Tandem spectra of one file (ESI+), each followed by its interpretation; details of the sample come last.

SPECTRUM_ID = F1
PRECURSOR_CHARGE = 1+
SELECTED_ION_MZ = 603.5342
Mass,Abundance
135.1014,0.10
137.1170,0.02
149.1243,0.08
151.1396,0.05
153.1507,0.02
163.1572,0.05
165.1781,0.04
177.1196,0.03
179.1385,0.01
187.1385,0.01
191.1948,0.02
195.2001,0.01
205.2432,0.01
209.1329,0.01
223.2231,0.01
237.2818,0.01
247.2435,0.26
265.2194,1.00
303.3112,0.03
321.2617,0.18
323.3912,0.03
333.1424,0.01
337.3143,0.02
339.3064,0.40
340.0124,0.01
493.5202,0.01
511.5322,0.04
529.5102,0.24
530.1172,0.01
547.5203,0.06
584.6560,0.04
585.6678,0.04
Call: Tentative composition C39H71O4+. Some main peaks are unassigned, so the spectrum may be mixed. RT = 23.4 min

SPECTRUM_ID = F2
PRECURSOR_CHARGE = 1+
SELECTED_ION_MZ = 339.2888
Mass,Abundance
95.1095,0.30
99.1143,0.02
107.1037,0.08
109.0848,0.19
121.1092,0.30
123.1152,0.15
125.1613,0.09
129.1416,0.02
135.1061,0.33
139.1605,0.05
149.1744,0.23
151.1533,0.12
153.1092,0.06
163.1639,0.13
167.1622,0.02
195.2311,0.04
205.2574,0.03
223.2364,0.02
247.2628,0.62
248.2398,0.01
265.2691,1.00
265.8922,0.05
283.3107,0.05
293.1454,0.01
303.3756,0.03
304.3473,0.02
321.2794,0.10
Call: The ion is C21H39O3+. A better scan would help confirm this. Some main peaks are unassigned, so the spectrum may be mixed. RT = 23.4 min

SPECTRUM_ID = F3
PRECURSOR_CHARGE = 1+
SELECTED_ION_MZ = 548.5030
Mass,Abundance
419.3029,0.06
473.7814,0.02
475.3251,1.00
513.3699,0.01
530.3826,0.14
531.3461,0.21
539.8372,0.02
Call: The ion is C35H66NO3+. A better scan would help confirm this. Some main peaks are unassigned, so the spectrum may be mixed. RT = 23.5 min

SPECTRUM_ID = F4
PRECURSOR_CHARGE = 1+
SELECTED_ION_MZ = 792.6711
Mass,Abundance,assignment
252.2692,0.13,C17H34N+
253.2727,0.01,
264.2687,1.00,C18H34N+
265.2722,0.09,
266.2844,0.01,
282.2796,0.13,C18H36NO+
283.2827,0.01,
600.6093,0.01,
612.6091,0.02,
614.6243,0.04,C42H80NO+
630.6198,0.02,
Call: Probably HexCer 42:2;O2, C48H91NO8, as [M+H-H2O]+. Confidence 0.82. RT = 23.5 min

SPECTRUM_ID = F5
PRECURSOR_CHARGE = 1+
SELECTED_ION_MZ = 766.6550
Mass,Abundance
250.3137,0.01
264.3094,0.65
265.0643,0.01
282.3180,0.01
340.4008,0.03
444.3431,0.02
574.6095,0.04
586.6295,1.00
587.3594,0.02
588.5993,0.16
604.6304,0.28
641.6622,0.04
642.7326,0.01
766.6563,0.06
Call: The ion is C46H88NO7+. A better scan would help confirm this. RT = 23.5 min

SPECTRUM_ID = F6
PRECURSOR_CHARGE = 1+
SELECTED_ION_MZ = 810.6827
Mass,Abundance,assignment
184.0555,0.03,
551.5408,0.01,
612.7308,0.02,
626.7120,0.03,
627.7377,0.02,
629.7953,0.03,
630.6450,0.24,
647.6942,0.02,
648.6286,0.07,C42H82NO3+
669.6661,0.06,
750.6258,0.69,C45H84NO7+
751.6245,0.46,
792.6713,1.00,C48H90NO7+
793.3983,0.03,
Call: Tentative composition C48H92NO8+. A better scan would help confirm this. Confidence 0.74. RT = 23.5 min

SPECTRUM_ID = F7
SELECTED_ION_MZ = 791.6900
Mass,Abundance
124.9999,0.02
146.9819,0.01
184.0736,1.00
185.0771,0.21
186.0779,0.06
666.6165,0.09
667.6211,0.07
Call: Tentatively the lipid PE-Cer 43:0;O2 (C45H93N2O6P, [M+H]+). The selected precursor is its M+2 isotope peak. Confidence 0.53. RT = 23.6 min

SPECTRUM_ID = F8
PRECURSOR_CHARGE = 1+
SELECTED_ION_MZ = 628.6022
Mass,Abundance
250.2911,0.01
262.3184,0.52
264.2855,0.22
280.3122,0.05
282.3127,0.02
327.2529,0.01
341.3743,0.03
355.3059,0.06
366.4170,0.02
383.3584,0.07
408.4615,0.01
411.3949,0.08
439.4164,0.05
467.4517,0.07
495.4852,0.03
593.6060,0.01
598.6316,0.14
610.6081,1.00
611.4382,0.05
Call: The ion is C42H78NO2+. A better scan would help confirm this. Some main peaks are unassigned, so the spectrum may be mixed. RT = 23.7 min

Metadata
Instrument: LTQ Velos ETD
Sample: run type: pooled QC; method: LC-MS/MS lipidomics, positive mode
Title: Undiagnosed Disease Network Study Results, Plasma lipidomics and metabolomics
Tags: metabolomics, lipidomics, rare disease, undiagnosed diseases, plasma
